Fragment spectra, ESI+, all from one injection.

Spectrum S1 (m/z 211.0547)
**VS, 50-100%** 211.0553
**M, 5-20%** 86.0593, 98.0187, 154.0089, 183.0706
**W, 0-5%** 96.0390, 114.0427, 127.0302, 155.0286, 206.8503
By mass alone: 86.0593 C4H8NO+. Candidate ion formulas, none certain: C9H11N2O2S+ (63% of fragment height). RT 232 s.

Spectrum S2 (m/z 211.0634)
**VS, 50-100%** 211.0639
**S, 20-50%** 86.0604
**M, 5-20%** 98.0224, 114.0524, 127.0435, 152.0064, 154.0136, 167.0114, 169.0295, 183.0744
Unassigned. RT 270 s.

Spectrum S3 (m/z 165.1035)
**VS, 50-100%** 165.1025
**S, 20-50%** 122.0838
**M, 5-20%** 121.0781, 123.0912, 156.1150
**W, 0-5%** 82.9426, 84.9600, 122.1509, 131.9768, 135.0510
Ion C9H13N2O+, likely [M+H]+ of C9H12N2O; structure open. Class: Diazines. A better scan would help confirm this. RT 127 s.
Peak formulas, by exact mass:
123.0912: C7H11N2+ loss of C2H2O
165.1025: C9H13N2O+ precursor

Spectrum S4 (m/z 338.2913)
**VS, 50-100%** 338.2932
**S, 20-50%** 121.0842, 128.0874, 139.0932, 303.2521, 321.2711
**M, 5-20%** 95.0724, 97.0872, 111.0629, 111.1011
Losses from the precursor: H2O + NH3 to 303.2521. By mass alone: 121.0842 C5H13O3+. RT 470 s.

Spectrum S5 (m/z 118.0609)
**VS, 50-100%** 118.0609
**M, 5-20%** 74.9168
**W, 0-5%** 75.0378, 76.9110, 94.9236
Ion formula probably C3H8N3O2+. RT 413 s.

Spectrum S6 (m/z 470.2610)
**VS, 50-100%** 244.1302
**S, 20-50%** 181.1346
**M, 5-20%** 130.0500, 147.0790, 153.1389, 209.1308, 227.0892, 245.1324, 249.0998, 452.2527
Ion formula probably C21H36N5O7+. This ion alone may not settle the call. RT 127 s.
Peak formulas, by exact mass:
130.0500: C5H8NO3+
147.0790: C10H11O+
153.1389: C9H17N2+
181.1346: C10H17N2O+
209.1308: C16H17+
452.2527: C21H34N5O6+ loss of H2O

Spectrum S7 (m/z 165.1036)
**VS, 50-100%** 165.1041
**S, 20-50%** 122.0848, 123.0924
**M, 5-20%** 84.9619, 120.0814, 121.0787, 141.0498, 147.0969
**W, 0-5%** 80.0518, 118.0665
Losses from the precursor: C2H2O to 123.0924. Candidate ion formulas, none certain: C7H18O2P+ (47% of fragment height); C9H13N2O+ (45% of fragment height). The first would be C7H17O2P as [M+H]+. RT 125 s.

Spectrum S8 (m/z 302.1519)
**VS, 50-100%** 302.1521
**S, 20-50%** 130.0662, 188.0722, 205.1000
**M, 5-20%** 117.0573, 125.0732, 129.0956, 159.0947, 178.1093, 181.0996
Ion formula probably C16H20N3O3+. A better scan would help confirm this. RT 122 s.

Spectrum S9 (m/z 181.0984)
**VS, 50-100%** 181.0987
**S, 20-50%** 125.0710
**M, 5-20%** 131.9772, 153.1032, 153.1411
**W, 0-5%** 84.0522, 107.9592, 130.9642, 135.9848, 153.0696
Ion formula probably C9H13N2O2+. A better scan would help confirm this. RT 121 s.

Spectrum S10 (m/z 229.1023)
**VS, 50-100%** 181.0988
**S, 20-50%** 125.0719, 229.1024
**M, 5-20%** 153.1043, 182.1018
Ion formula C10H17N2O2S+; adduct and structure open. RT 121 s.

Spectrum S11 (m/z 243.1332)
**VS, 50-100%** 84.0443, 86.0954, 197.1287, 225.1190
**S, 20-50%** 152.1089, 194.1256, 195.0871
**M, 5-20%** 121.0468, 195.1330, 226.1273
Ion formula probably C11H19N2O4+. Class: Carboxylic acids and derivatives. RT 128 s.
Peak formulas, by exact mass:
84.0443: C4H6NO+
86.0954: C5H12N+
197.1287: C10H17N2O2+ loss of CH2O2
Ranked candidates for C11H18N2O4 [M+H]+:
Pyroglutamylleucine, CC(C)CC(NC(=O)C1CCC(=O)N1)C(=O)O 0.11
CC(C)CC1NC(=O)C(CCC(=O)O)NC1=O 0.04
other 0.85

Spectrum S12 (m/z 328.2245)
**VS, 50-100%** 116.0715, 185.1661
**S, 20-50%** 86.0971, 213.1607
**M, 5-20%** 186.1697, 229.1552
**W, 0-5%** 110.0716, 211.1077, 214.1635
[M+H]+ of C16H29N3O4; a weak lead is Leu-Val-Pro, CC(C)CC(N)C(=O)NC(C(=O)N1CCCC1C(=O)O)C(C)C or something close to it. Class: Carboxylic acids and derivatives. RT 127 s.
Peak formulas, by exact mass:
86.0971: C5H12N+
116.0715: C5H10NO2+
185.1661: C10H21N2O+
213.1607: C11H21N2O2+
229.1552: C11H21N2O3+ loss of C5H9NO
Ranked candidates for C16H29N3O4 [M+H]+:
Ile-Val-Pro, CCC(C)C(N)C(=O)NC(C(=O)N1CCCC1C(=O)O)C(C)C 0.10
Val-Ile-Pro, CCC(C)C(NC(=O)C(N)C(C)C)C(=O)N1CCCC1C(=O)O 0.08
Leu-Val-Pro, CC(C)CC(N)C(=O)NC(C(=O)N1CCCC1C(=O)O)C(C)C 0.06
Val-Leu-Pro, CC(C)CC(NC(=O)C(N)C(C)C)C(=O)N1CCCC1C(=O)O 0.04
other 0.72

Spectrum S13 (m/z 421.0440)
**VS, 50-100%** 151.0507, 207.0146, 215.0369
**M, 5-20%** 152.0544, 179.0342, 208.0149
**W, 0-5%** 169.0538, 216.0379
Candidate ion formulas, none certain: C16H13N4O8S+ (100% of fragment height). RT 176 s.

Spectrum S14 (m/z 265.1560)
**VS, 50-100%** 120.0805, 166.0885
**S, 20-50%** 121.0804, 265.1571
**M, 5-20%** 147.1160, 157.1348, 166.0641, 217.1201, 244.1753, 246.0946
Ion formula C14H21N2O3+; adduct and structure open. A better scan would help confirm this. RT 119 s.

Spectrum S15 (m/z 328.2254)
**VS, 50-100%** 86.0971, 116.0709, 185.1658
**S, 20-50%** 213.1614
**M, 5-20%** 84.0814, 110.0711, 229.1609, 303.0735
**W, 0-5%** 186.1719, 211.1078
[M+H]+ of C16H29N3O4; a weak lead is Ile-Val-Pro, CCC(C)C(N)C(=O)NC(C(=O)N1CCCC1C(=O)O)C(C)C or something close to it. Class: Carboxylic acids and derivatives. RT 126 s.
Peak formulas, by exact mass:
84.0814: C5H10N+
86.0971: C5H12N+
110.0711: C5H8N3+
116.0709: C5H10NO2+
185.1658: C10H21N2O+
211.1078: C10H15N2O3+
213.1614: C11H21N2O2+
Ranked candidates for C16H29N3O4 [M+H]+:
Val-Leu-Pro, CC(C)CC(NC(=O)C(N)C(C)C)C(=O)N1CCCC1C(=O)O 0.29
Val-Ile-Pro, CCC(C)C(NC(=O)C(N)C(C)C)C(=O)N1CCCC1C(=O)O 0.14
Ile-Val-Pro, CCC(C)C(N)C(=O)NC(C(=O)N1CCCC1C(=O)O)C(C)C 0.06
Leu-Val-Pro, CC(C)CC(N)C(=O)NC(C(=O)N1CCCC1C(=O)O)C(C)C 0.05
other 0.46

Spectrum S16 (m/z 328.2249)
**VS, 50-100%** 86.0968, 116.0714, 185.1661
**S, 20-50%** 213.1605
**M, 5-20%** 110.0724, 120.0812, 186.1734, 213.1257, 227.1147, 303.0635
Ion C16H30N3O4+, likely [M+H]+ of C16H29N3O4; structure open. Class: Carboxylic acids and derivatives. RT 125 s.
Peak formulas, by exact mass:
86.0968: C5H12N+
116.0714: C5H10NO2+
120.0812: C8H10N+
185.1661: C10H21N2O+
213.1257: C15H17O+
213.1605: C11H21N2O2+
Ranked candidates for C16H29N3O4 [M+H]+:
Val-Leu-Pro, CC(C)CC(NC(=O)C(N)C(C)C)C(=O)N1CCCC1C(=O)O 0.25
Val-Ile-Pro, CCC(C)C(NC(=O)C(N)C(C)C)C(=O)N1CCCC1C(=O)O 0.10
other 0.65

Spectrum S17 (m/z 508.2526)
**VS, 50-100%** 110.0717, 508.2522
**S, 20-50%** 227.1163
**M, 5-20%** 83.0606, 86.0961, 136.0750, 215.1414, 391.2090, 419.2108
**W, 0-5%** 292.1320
Ion formula probably C22H34N7O7+. RT 126 s.
Peak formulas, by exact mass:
83.0606: C4H7N2+
86.0961: C5H12N+
110.0717: C5H8N3+
136.0750: C8H10NO+
215.1414: C15H19O+
227.1163: C14H15N2O+
391.2090: C18H27N6O4+
508.2522: C22H34N7O7+ precursor

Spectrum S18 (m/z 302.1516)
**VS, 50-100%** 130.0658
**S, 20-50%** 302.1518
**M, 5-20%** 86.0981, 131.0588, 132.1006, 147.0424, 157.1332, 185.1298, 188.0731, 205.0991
Ion C16H20N3O3+, likely [M+H]+ of C16H19N3O3; structure open. A better scan would help confirm this. RT 124 s.
Peak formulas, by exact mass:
130.0658: C9H8N+
131.0588: C8H7N2+
132.1006: C6H14NO2+
302.1518: C16H20N3O3+ precursor
Ranked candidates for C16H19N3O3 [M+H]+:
prolyltryptophan, O=C(O)C(Cc1c[nH]c2ccccc12)NC(=O)C1CCCN1 0.17
other 0.83

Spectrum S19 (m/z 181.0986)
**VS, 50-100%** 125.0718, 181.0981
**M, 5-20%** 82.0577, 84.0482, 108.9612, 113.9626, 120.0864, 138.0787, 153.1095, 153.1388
Ion formula C9H13N2O2+; adduct and structure open. A better scan would help confirm this. RT 122 s.
Peak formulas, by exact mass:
125.0718: C6H9N2O+ loss of C3H4O
181.0981: C9H13N2O2+ precursor

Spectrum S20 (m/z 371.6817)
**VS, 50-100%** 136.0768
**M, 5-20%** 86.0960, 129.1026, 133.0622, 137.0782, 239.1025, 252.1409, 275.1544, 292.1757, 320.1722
By mass alone: 86.0960 C5H12N+. RT 127 s.

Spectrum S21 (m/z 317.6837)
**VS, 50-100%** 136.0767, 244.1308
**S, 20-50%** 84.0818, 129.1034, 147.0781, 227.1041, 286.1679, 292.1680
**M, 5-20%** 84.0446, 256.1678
By mass alone: 84.0818 C5H10N+, 84.0446 C4H6NO+. Often a marker: 84.0818 (lysine or pipecolate immonium); isomers are possible. RT 120 s.

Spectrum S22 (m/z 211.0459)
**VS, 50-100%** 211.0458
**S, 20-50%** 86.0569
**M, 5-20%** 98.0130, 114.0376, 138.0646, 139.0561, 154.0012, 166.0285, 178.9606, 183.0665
Candidate ion formulas, none certain: C7H7N4O4+ (44% of fragment height). RT 184 s.

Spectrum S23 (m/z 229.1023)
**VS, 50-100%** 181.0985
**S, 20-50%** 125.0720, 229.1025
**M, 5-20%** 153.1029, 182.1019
Ion formula C10H17N2O2S+; adduct and structure open. RT 120 s.

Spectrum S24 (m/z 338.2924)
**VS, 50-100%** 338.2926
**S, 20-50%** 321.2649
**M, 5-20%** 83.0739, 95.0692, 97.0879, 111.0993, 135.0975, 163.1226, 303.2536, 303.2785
Losses from the precursor: NH3 to 321.2649, H2O + NH3 to 303.2536. RT 471 s.

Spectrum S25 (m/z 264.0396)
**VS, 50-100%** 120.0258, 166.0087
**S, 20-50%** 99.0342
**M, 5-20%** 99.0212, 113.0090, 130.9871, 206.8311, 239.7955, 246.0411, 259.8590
Candidate ion formulas, none certain: C5H16NO7P2+ (54% of fragment height). RT 197 s.

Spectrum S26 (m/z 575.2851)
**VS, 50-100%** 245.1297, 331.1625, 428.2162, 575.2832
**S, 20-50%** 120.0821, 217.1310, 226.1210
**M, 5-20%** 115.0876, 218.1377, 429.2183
Likely NC(=O)CCC(NC(=O)C1CCCN1C(=O)C1CCCN1C(=O)C(N)Cc1ccccc1)C(=O)NC(CO)C(=O)O or a close isomer (C27H38N6O8, [M+H]+). Class: Polypeptides. RT 125 s.
Peak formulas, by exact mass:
115.0876: C5H11N2O+
120.0821: C8H10N+
226.1210: C15H16NO+
575.2832: C27H39N6O8+ precursor
Ranked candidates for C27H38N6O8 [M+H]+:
NC(=O)CCC(NC(=O)C1CCCN1C(=O)C1CCCN1C(=O)C(N)Cc1ccccc1)C(=O)NC(CO)C(=O)O 0.74
other 0.26

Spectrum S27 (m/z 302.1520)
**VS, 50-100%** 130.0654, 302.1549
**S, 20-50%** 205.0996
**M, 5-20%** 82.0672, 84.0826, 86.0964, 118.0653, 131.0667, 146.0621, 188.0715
By mass alone: 130.0654 C9H8N+, 118.0653 C8H8N+, 86.0964 C5H12N+. Often a marker: 130.0654 (indole methylene), 86.0964 (leucine or isoleucine immonium); isomers are possible. Candidate ion formulas, none certain: C14H25NO4P+ (55% of fragment height). RT 123 s.

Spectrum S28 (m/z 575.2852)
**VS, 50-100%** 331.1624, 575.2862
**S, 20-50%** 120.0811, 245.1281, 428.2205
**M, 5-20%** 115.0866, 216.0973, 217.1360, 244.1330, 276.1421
Likely NC(=O)CCC(NC(=O)C1CCCN1C(=O)C1CCCN1C(=O)C(N)Cc1ccccc1)C(=O)NC(CO)C(=O)O or a close isomer (C27H38N6O8, [M+H]+). Class: Polypeptides. RT 124 s.
Peak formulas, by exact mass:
115.0866: C5H11N2O+
120.0811: C8H10N+
216.0973: C8H14N3O4+
244.1330: C15H18NO2+
245.1281: C14H17N2O2+
575.2862: C27H39N6O8+ precursor
Ranked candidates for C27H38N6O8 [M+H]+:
NC(=O)CCC(NC(=O)C1CCCN1C(=O)C1CCCN1C(=O)C(N)Cc1ccccc1)C(=O)NC(CO)C(=O)O 0.73
other 0.27

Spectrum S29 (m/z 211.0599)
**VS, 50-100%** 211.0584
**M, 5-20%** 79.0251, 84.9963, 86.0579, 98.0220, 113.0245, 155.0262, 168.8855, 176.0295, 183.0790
By mass alone: 113.0245 C5H5O3+. RT 256 s.

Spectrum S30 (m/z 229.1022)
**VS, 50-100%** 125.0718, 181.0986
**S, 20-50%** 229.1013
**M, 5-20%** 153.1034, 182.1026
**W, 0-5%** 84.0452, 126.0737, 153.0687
Ion formula C10H17N2O2S+; adduct and structure open. RT 120 s.

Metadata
Organism listed for the study: Escherichia coli
Mass spectrometer: maXis 4G
Sample metadata: material: culture supernatant; medium: tryptic soy broth; extract: solid-phase extraction, methanol eluate
Study: AMG Bloom Attack
Tags: bacteria, cultures, bloom
Repository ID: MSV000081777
